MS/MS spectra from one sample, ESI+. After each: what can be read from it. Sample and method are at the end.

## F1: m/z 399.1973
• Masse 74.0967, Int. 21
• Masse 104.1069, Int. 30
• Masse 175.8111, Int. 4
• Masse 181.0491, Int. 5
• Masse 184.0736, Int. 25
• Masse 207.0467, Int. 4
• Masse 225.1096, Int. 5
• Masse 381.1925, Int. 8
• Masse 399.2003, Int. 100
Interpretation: Fragments with one fitting formula: 104.1069 C5H14NO+, 74.0967 C4H12N+. Often a marker: 104.1069 (choline); isomers are possible. No confident formula. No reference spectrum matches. RT = 2.2 min

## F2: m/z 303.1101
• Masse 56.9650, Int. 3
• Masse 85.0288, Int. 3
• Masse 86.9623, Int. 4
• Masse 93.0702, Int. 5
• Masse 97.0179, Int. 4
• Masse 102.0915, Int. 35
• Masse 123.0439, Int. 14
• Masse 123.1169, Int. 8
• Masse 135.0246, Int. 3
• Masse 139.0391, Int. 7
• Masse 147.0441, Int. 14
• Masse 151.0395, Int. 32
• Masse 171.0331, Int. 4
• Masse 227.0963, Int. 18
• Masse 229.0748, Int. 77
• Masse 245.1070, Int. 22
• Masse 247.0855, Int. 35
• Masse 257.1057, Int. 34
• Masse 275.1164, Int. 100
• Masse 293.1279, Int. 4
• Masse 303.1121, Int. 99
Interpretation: Precursor loses CO to 275.1164, CH2O2 to 257.1057. Fragments with one fitting formula: 139.0391 C7H7O3+, 123.1169 C9H15+, 123.0439 C7H7O2+, 102.0915 C5H12NO+, 93.0702 C7H9+. Formula candidates: C13H20ClN2O4+ (74% of fragment height). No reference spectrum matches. RT = 2.3 min

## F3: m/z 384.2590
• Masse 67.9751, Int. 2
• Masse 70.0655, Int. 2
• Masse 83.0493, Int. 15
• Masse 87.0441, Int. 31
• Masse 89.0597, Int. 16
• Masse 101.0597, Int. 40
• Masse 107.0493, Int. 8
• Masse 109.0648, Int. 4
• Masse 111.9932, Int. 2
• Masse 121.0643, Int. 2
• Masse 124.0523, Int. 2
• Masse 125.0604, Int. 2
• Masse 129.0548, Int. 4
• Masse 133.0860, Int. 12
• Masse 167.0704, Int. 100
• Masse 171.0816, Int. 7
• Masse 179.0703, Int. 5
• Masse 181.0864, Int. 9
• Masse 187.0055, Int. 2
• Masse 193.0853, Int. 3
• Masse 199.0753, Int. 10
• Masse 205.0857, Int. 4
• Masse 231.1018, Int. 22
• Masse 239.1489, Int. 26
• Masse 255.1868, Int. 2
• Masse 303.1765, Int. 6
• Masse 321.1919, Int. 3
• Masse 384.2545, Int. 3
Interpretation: Best ion formula, uncertain: C17H38NO8+. Another ion of the same compound would help confirm this. (p = 0.66). RT = 2.4 min.
Peaks: 239.1489 C10H23O6+; 181.0864 C10H13O3+; 179.0703 C10H11O3+; 167.0704 C9H11O3+; 133.0860 C6H13O3+; 129.0548 C6H9O3+; 109.0648 C7H9O+; 107.0493 C7H7O+; 101.0597 C5H9O2+; 89.0597 C4H9O2+; 87.0441 C4H7O2+; 83.0493 C5H7O+

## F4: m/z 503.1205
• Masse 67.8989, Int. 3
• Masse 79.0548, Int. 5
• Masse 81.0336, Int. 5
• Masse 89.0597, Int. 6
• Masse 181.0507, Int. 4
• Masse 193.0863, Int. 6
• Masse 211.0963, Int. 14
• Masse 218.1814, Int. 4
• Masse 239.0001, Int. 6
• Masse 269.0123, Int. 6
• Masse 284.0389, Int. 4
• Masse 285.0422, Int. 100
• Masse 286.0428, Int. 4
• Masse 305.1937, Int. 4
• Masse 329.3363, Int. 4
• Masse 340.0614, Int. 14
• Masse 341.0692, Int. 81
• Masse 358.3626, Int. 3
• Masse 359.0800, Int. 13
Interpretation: Precursor loses C6H10O5 to 341.0692. Fragments with one fitting formula: 89.0597 C4H9O2+, 81.0336 C5H5O+. No confident formula. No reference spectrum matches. RT = 2.5 min

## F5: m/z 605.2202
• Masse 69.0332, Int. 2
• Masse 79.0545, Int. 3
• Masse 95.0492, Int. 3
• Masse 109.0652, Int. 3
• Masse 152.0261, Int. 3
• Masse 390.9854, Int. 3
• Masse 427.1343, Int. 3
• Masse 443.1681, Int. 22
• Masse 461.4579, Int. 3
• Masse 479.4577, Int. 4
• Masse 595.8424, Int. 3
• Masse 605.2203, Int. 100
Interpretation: Best ion formula, uncertain: C28H38NaO13+. (p = 0.86). RT = 2.5 min.
Peaks: 605.2203 C28H38NaO13+ precursor; 443.1681 C22H28NaO8+; 109.0652 C7H9O+; 95.0492 C6H7O+; 79.0545 C6H7+; 69.0332 C4H5O+

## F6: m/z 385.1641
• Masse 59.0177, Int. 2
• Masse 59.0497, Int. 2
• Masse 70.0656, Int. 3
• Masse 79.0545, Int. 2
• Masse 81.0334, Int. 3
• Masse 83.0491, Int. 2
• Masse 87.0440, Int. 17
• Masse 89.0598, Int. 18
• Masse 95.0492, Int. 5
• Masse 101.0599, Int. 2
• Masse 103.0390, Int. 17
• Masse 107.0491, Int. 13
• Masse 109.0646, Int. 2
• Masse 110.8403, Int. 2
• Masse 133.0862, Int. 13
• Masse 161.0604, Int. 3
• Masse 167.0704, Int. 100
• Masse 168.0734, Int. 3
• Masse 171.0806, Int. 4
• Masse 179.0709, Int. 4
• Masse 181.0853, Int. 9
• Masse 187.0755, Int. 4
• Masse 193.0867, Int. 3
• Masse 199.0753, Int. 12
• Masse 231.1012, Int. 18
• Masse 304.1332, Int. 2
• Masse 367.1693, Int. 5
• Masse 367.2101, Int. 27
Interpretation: Likely formula C22H24O6 ([M+H]+, ion C22H25O6+). (p = 0.72). RT = 2.5 min.
Peaks: 231.1012 C14H15O3+; 199.0753 C13H11O2+; 181.0853 C10H13O3+; 167.0704 C9H11O3+; 107.0491 C7H7O+; 103.0390 C4H7O3+; 95.0492 C6H7O+; 87.0440 C4H7O2+

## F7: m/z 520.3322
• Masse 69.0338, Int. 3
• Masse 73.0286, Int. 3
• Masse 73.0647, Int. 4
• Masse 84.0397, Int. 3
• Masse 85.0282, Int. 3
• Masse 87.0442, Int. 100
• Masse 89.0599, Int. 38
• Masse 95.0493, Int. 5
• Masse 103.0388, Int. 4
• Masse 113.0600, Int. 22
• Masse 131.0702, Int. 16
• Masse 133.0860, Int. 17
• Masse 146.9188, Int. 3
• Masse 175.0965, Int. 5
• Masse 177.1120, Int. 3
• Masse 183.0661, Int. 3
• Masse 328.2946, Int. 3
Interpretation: Tentatively undecaethylene glycol, OCCOCCOCCOCCOCCOCCOCCOCCOCCOCCOCCO (C22H46O12, [M+NH4]+). Class: Organooxygen compounds. (p = 0.70). RT = 2.6 min.
Candidates for C22H46O12 [M+NH4]+, with the chance of each: undecaethylene glycol, OCCOCCOCCOCCOCCOCCOCCOCCOCCOCCOCCO 0.70; not listed 0.30
Peaks: 175.0965 C8H15O4+; 133.0860 C6H13O3+; 131.0702 C6H11O3+; 113.0600 C6H9O2+; 95.0493 C6H7O+; 89.0599 C4H9O2+; 87.0442 C4H7O2+

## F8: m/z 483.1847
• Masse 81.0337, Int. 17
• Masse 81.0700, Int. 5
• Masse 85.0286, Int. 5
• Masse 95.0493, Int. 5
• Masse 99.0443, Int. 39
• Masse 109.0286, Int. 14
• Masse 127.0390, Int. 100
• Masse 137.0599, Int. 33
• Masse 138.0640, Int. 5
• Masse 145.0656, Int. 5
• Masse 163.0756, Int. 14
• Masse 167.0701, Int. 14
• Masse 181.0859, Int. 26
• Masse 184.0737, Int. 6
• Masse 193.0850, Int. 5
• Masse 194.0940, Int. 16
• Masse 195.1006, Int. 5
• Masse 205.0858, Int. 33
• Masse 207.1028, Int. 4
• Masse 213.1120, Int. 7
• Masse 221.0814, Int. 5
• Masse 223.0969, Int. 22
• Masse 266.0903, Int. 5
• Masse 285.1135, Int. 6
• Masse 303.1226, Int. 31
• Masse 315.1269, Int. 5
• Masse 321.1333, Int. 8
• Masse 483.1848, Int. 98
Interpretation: Precursor loses C6H12O6 to 303.1226. Formula candidates: C23H31O11+ (92% of fragment height). Top candidate: [M+H]+ of C23H30O11. Under C23H31O11+: fragment formulas: 321.1333 C17H21O6+, 303.1226 C17H19O5+, 285.1135 C17H17O4+, 223.0969 C12H15O4+, 221.0814 C12H13O4+, 213.1120 C11H17O4+, 205.0858 C12H13O3+, 181.0859 C10H13O3+, 167.0701 C9H11O3+, 163.0756 C10H11O2+, 145.0656 C10H9O+, 137.0599 C8H9O2+, 127.0390 C6H7O3+, 109.0286 C6H5O2+, 99.0443 C5H7O2+, 95.0493 C6H7O+, 85.0286 C4H5O2+, 81.0700 C6H9+, 81.0337 C5H5O+. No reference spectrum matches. RT = 2.6 min

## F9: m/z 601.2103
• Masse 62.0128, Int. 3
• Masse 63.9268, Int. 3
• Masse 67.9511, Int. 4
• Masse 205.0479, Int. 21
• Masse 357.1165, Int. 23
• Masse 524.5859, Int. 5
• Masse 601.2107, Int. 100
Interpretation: Formula candidates: C25H38NaO15+ (65% of fragment height). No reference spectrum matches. RT = 2.7 min

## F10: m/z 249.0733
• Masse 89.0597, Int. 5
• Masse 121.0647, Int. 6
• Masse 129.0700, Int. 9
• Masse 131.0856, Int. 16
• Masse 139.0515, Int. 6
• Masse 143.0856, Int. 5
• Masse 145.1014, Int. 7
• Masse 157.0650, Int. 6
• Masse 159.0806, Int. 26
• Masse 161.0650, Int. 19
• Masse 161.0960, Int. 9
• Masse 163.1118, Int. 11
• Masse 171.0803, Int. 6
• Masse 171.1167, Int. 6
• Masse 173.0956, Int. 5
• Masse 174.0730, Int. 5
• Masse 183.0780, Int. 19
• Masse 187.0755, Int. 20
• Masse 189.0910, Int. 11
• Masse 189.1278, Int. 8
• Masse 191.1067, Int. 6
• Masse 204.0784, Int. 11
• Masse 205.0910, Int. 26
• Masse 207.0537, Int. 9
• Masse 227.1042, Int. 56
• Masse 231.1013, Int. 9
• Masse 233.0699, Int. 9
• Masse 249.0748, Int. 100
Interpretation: Fragments with one fitting formula: 121.0647 C8H9O+, 89.0597 C4H9O2+. No confident formula. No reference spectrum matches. RT = 2.7 min

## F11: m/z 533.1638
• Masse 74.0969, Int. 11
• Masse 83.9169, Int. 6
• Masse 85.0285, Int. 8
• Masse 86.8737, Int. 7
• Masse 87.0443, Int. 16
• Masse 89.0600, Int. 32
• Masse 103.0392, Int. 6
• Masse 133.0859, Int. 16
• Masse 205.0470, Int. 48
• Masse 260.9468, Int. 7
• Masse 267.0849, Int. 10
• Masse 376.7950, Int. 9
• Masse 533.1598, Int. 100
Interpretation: Fragments with one fitting formula: 133.0859 C6H13O3+, 103.0392 C4H7O3+, 89.0600 C4H9O2+, 87.0443 C4H7O2+, 85.0285 C4H5O2+, 74.0969 C4H12N+. Often a marker: 133.0859 (polyethylene glycol unit), 89.0600 (polyethylene glycol unit); isomers are possible. No confident formula. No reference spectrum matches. RT = 2.8 min

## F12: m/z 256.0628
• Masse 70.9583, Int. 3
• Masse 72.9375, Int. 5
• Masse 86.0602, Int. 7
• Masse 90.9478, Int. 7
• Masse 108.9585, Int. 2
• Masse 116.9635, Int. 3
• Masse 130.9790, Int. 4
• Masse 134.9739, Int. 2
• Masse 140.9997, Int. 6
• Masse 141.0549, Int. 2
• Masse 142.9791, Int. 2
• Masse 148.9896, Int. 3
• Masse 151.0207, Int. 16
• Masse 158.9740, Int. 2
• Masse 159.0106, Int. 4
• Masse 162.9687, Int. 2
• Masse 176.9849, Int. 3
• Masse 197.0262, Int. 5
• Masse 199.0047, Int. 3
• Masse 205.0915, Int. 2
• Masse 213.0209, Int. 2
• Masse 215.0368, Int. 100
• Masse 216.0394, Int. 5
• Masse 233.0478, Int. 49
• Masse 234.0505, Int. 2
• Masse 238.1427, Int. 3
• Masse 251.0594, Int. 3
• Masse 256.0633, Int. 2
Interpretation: Reads as iron adduct ion (FeC10H18NO3+). (p = 0.79). RT = 2.8 min

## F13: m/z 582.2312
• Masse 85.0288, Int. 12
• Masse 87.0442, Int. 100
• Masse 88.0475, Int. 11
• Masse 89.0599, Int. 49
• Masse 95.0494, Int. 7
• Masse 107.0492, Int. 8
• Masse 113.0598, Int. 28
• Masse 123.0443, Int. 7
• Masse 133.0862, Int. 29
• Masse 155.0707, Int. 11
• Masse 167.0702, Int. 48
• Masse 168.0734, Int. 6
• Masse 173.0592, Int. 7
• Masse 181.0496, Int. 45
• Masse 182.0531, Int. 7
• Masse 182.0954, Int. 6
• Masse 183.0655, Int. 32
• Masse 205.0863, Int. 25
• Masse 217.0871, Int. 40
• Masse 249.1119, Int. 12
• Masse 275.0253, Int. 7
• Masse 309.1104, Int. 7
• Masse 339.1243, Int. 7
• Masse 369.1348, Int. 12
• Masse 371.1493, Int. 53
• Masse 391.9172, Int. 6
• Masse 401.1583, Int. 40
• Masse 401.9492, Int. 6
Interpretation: Fragments with one fitting formula: 155.0707 C8H11O3+, 133.0862 C6H13O3+, 123.0443 C7H7O2+, 113.0598 C6H9O2+, 107.0492 C7H7O+, 95.0494 C6H7O+, 89.0599 C4H9O2+, 87.0442 C4H7O2+, 85.0288 C4H5O2+. Often a marker: 133.0862 (polyethylene glycol unit), 89.0599 (polyethylene glycol unit); isomers are possible. Formula candidates: C24H41NO13P+ (97% of fragment height). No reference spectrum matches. RT = 2.8 min

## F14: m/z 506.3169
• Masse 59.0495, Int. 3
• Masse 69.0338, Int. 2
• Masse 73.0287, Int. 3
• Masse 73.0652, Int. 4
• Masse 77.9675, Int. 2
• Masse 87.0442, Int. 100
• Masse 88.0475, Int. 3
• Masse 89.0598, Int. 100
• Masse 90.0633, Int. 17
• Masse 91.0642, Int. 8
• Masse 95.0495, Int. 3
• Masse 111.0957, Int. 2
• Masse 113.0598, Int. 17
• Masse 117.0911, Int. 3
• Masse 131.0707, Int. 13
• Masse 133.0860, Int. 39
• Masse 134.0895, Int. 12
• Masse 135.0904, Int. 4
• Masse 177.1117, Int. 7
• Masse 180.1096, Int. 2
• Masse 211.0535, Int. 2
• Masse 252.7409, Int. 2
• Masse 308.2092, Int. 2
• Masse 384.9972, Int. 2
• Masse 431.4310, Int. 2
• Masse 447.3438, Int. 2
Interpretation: Likely formula C21H44O12 ([M+NH4]+, ion C21H48NO12+). Class: Organooxygen compounds. (p = 0.88). RT = 2.8 min.
Candidates for C21H44O12 [M+NH4]+, with the chance of each: OCCOCCOCCOCCOCCOCOCCOCCOCCOCCOCCO (in silico) 0.09; OCCOCCOCC(COCCOCCO)(COCCOCCO)COCCOCCO 0.08; OCCOCCOCCOCCOCCOCC(O)COCCOCCOCCOCCO (in silico) 0.04; not listed 0.79
Peaks: 177.1117 C8H17O4+; 133.0860 C6H13O3+; 131.0707 C6H11O3+; 113.0598 C6H9O2+; 89.0598 C4H9O2+; 87.0442 C4H7O2+

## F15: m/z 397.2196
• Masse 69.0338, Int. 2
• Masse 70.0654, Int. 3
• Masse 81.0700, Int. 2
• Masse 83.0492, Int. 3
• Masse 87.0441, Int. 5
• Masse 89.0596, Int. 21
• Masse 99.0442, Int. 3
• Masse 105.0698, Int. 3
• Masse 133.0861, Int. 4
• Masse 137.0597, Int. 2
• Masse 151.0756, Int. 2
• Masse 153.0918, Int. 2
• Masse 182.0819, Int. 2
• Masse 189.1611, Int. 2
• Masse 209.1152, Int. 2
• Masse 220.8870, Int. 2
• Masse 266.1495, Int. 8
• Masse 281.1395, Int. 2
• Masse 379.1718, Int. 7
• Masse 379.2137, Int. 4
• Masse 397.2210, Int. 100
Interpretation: Fragments with one fitting formula: 133.0861 C6H13O3+, 105.0698 C8H9+, 99.0442 C5H7O2+, 89.0596 C4H9O2+, 87.0441 C4H7O2+, 83.0492 C5H7O+, 81.0700 C6H9+, 70.0654 C4H8N+, 69.0338 C4H5O+. Often a marker: 133.0861 (polyethylene glycol unit), 89.0596 (polyethylene glycol unit); isomers are possible. No confident formula. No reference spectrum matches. RT = 2.9 min

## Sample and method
Mass spectrometer: Q Exactive
Run type: blank
Method: C18 RP-UHPLC Q Exactive positive
Title: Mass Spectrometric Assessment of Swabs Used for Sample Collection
